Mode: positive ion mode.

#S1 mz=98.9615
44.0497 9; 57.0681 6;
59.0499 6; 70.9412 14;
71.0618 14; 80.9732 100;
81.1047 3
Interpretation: Likely inorganic or metal-containing ion.

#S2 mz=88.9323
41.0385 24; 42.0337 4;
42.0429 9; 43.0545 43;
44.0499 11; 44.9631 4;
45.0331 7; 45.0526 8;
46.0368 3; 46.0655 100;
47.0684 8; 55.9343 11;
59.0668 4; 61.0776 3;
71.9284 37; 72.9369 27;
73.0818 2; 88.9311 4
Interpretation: Probably not a sample metabolite as such: iron adduct ion, FeHO2+.

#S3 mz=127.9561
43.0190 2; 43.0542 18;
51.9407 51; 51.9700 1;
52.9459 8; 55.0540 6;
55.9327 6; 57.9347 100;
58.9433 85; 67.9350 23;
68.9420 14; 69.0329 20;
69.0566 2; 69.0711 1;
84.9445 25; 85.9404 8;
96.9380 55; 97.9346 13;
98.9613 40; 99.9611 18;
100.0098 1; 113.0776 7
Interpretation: Likely inorganic or metal-containing ion.

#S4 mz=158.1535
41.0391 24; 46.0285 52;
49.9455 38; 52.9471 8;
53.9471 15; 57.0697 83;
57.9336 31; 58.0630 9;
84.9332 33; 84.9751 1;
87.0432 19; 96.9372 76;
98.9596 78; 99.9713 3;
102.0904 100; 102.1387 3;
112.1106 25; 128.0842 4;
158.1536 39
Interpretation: Best ion formula, uncertain: C9H20NO+. The call may need more than this one scan.

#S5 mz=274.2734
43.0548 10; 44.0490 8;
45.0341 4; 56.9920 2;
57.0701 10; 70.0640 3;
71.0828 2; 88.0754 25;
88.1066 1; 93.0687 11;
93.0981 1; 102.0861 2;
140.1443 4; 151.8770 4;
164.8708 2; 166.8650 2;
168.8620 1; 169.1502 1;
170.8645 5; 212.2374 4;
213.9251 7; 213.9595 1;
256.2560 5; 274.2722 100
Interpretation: Composition C16H36NO2+; not identified further.
Possible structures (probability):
  0.30 Palmitic acid, CCCCCCCCCCCCCCCC(=O)O as [M+NH4]+
  0.12 Lauryldiethanolamine, CCCCCCCCCCCCN(CCO)CCO as [M+H]+
  0.58 other
Peak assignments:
  43.0548 = C3H7+
  44.0490 = C2H6N+
  45.0341 = C2H5O+
  57.0701 = C4H9+
  70.0640 = C4H8N+
  88.0754 = C4H10NO+
  93.0687 = C7H9+
  212.2374 = C14H30N+ (C2H6O2 lost)
  274.2722 = C16H36NO2+ (precursor)

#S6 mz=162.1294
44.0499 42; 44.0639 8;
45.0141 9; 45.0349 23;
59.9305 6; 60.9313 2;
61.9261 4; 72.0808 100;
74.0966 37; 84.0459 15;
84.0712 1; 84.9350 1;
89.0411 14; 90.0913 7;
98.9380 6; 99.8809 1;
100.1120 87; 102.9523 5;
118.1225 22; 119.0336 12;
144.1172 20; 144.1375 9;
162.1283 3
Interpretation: Fragments with one fitting formula: 100.1120 C6H14N+, 74.0966 C4H12N+, 72.0808 C4H10N+, 44.0499 C2H6N+. No formula scored well. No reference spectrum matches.

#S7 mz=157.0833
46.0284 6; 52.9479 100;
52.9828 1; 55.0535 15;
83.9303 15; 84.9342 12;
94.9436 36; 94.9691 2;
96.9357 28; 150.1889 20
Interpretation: Likely inorganic or metal-containing ion.

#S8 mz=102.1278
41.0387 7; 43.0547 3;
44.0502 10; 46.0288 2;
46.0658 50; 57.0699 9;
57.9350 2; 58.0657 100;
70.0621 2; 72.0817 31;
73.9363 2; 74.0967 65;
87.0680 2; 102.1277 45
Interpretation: Likely Triethylamine, CCN(CC)CC (C6H15N, [M+H]+). Likely class: Organonitrogen compounds.
Possible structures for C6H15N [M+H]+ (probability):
  0.80 Triethylamine, CCN(CC)CC
  0.20 other
Peak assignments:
  41.0387 = C3H5+ (C3H11N lost)
  44.0502 = C2H6N+ (C4H10 lost)
  46.0658 = C2H8N+ (C4H8 lost)
  57.0699 = C4H9+ (C2H7N lost)
  58.0657 = C3H8N+ (C3H8 lost)
  74.0967 = C4H12N+ (C2H4 lost)
  102.1277 = C6H16N+ (precursor)

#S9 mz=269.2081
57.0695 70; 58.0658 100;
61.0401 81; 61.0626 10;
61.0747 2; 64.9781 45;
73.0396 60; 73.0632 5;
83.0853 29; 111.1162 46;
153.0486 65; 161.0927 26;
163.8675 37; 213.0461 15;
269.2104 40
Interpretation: Fragments with one fitting formula: 58.0658 C3H8N+, 57.0695 C4H9+. No formula scored well. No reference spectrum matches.

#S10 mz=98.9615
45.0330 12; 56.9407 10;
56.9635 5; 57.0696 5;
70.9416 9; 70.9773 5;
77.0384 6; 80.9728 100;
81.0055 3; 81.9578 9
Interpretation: Likely inorganic or metal-containing ion.

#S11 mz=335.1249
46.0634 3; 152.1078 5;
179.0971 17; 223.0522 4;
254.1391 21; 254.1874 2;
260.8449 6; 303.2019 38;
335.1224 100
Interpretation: Best ion formula, uncertain: C19H20NaO4+. A better scan would help confirm this.

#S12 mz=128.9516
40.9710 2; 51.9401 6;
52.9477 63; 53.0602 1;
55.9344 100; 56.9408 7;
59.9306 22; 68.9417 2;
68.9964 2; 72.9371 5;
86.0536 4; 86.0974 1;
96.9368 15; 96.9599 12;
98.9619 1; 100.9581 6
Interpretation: Likely inorganic or metal-containing ion.

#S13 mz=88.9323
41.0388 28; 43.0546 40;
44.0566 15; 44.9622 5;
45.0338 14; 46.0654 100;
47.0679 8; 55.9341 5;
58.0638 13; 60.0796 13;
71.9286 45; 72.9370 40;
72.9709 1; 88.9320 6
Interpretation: Probably not a sample metabolite as such: iron adduct ion, FeHO2+.

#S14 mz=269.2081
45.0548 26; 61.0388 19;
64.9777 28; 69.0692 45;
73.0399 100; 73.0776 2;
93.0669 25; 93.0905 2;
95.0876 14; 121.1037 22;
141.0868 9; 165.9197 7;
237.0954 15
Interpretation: Fragments with one fitting formula: 69.0692 C5H9+. No formula scored well. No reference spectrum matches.

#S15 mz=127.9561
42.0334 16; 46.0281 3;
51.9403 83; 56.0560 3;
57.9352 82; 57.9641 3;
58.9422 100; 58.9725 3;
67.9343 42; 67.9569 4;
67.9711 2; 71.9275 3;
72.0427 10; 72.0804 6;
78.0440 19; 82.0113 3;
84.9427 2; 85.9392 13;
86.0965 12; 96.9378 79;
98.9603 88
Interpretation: Likely inorganic or metal-containing ion.

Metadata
Organism: Homo sapiens
Acquired on: 6545 Q-TOF LC/MS
Dataset: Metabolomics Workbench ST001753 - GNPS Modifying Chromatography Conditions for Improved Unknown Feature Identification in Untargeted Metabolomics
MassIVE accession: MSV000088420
